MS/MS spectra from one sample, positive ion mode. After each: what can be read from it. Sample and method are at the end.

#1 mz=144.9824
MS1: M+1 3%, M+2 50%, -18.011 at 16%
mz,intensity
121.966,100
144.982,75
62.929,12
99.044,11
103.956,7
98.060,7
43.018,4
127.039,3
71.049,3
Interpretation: Reads as inorganic or metal-containing ion. Estimated probability 0.80. RT 4.9 min. Collision energy 30.

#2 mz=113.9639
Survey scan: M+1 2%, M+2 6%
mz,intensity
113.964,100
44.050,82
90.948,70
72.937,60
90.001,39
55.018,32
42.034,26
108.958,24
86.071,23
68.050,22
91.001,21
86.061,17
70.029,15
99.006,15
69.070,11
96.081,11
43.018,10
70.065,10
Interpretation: Reads as iron adduct ion (FeC2H4NO+). Estimated probability 0.97. RT 4.9 min. Collision energy 30.

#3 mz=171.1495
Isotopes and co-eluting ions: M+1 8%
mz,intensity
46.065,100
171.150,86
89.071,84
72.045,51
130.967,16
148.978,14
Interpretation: [M+H]+ of C9H18N2O, probably 3-Cyclohexyl-1,1-dimethylurea, CN(C)C(=O)NC1CCCCC1. Class: Organic carbonic acids and derivatives. Estimated probability 0.89. RT 4.9 min. Collision energy 30.
Peak formulas, by exact mass: 46.065: C2H8N+ loss of C7H11NO; 72.045: C3H6NO+ loss of C6H13N; 89.071: C3H9N2O+ loss of C6H10; 171.150: precursor
Chance of each structure for C9H18N2O [M+H]+: 3-Cyclohexyl-1,1-dimethylurea, CN(C)C(=O)NC1CCCCC1 (0.89); other (0.11)

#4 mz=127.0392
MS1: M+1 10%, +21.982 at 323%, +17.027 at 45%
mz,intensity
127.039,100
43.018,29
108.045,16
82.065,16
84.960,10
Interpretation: Composition C6H7O3+; not identified further. RT 4.9 min. Collision energy 30.

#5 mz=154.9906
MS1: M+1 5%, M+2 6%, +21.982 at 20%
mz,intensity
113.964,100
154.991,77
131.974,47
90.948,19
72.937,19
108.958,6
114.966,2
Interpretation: Reads as inorganic or metal-containing ion. Estimated probability 0.80. RT 4.9 min. Collision energy 30.

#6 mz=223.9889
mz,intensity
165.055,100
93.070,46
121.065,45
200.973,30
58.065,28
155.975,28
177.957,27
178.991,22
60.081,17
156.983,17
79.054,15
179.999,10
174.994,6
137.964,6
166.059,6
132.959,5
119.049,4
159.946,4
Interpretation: Unassigned. The spectrum may be mixed. RT 4.9 min. Collision energy 30.

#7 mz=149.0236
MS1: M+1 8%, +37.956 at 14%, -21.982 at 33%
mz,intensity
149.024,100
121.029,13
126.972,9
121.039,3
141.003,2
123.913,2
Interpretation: Composition C8H5O3+; not identified further. RT 4.9 min. Collision energy 30.

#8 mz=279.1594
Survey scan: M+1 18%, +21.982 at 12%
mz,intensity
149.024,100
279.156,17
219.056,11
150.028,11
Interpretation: Ion C16H23O4+, likely [M+H]+ of C16H22O4; structure open. Class: Benzene and substituted derivatives. Estimated probability 0.76. RT 4.9 min. Collision energy 30.
Peak formulas, by exact mass: 149.024: C8H5O3+ loss of C8H18O; 279.156: precursor
Chance of each structure for C16H22O4 [M+H]+: Dibutyl phthalate, CCCCOC(=O)c1ccccc1C(=O)OCCCC (0.30); Octyl hydrogen phthalate, CCCCCCCCOC(=O)c1ccccc1C(=O)O (0.05); Diisobutyl phthalate, CC(C)COC(=O)c1ccccc1C(=O)OCC(C)C (0.05); other (0.60)

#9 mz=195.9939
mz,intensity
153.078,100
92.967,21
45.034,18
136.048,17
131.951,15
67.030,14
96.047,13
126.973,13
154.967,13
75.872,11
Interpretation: No annotation. RT 4.9 min. Collision energy 30.

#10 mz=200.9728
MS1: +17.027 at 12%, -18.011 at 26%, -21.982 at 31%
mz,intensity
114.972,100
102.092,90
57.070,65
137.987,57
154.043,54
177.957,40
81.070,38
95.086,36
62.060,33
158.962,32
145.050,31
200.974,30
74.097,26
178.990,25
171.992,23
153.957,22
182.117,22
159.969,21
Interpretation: Precursor loses C2H2O to 158.962, C3H2O3 to 114.972. RT 4.9 min. Collision energy 30.

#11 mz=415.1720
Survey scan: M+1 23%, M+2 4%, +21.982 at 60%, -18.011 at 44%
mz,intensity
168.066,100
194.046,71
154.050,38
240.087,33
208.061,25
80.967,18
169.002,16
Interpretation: Ion formula probably C18H27N2O9+. Another ion of the same compound would help confirm this. Estimated probability 0.83. RT 4.9 min. Collision energy 30.
Peak formulas, by exact mass: 154.050: C7H8NO3+; 168.066: C8H10NO3+; 194.046: C9H8NO4+; 208.061: C10H10NO4+; 240.087: C11H14NO5+ loss of C7H13NO4

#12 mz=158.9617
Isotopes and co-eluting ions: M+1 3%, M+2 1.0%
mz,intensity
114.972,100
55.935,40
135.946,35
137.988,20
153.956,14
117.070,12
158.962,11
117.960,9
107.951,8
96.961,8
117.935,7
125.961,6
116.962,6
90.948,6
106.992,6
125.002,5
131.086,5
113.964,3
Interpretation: Reads as inorganic or metal-containing ion. Estimated probability 0.80. RT 4.9 min. Collision energy 30.

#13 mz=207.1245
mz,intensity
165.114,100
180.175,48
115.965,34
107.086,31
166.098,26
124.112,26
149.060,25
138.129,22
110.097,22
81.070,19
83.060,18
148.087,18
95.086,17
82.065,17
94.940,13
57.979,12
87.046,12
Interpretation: Ion formula probably C10H15N4O+. Estimated probability 0.61. RT 4.9 min. Collision energy 30.
Peak formulas, by exact mass: 81.070: C6H9+ loss of C4H6N4O; 82.065: C5H8N+ loss of C5H7N3O; 83.060: C4H7N2+ loss of C6H8N2O; 95.086: C7H11+ loss of C3H4N4O; 107.086: C8H11+ loss of C2H4N4O; 110.097: C7H12N+ loss of C3H3N3O; 124.112: C8H14N+ loss of C2HN3O; 148.087: C8H10N3+ loss of C2H5NO; 165.114: C8H13N4+ loss of C2H2O; 166.098: C8H12N3O+ loss of C2H3N

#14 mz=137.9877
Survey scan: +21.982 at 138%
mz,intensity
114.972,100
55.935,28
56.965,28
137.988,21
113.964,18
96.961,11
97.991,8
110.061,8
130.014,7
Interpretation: Reads as inorganic or metal-containing ion. Estimated probability 0.80. RT 4.9 min. Collision energy 30.

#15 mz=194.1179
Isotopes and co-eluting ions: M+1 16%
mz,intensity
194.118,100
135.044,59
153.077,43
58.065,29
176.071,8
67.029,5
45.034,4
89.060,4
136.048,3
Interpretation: Ion C11H16NO2+, likely [M+H]+ of C11H15NO2; structure open. Estimated probability 0.78. RT 5.0 min. Collision energy 30.
Peak formulas, by exact mass: 45.034: C2H5O+ loss of C9H11NO; 58.065: C3H8N+ loss of C8H8O2; 135.044: C8H7O2+ loss of C3H9N; 194.118: precursor
Chance of each structure for C11H15NO2 [M+H]+: 1,3-Benzodioxolylbutanamine, CCC(N)Cc1ccc2c(c1)OCO2 (0.14); other (0.86)

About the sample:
Mass spectrometer: Thermo Orbitrap Exploris 120
Study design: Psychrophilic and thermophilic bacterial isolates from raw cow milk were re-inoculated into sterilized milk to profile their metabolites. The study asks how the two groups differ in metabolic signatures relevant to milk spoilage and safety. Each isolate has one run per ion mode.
Sample: strain: isolate B61; group: psychrophile; method: positive ion mode; treatment: psychrophilic isolate inoculated, 6.5 C for 10 days; material: sterilized milk culture
Project: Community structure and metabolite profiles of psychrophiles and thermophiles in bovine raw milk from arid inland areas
